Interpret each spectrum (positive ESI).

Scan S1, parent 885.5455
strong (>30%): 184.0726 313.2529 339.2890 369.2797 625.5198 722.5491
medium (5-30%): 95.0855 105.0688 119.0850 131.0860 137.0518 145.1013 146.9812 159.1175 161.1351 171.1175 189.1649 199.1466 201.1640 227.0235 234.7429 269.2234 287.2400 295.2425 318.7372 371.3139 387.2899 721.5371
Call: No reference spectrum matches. No confident formula. By mass alone: 171.1175 C13H15+, 159.1175 C12H15+, 145.1013 C11H13+, 131.0860 C10H11+, 119.0850 C9H11+, 95.0855 C7H11+. tR 2724 s.

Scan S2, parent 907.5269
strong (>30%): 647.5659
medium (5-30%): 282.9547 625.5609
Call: Ion C47H81NaO13P+, likely [M+Na]+ of C47H81O13P; structure open. Class: Glycerophospholipids. This scan alone may not settle the call. tR 2730 s.

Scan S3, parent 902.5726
strong (>30%): 286.9905 817.4980
medium (5-30%): 305.0002 455.3103 469.3279 [C23H50O7P+] 470.3314 485.2054
weak (<5%): 184.0742 [C5H15NO4P+] 456.3164 [C21H46NO9+] 463.2160 647.2591
Call: Tentative composition C47H85NO13P+. Another ion of the same compound would help confirm this. tR 2719 s.

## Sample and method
Organism or sample type: Homo sapiens
Instrument: LTQ Orbitrap Velos
This injection: time: 12 hours; method: lipidomics, positive mode; material: Calu-3 2B4 cells; treatment: MERS-CoV delta35 mutant infection
Study: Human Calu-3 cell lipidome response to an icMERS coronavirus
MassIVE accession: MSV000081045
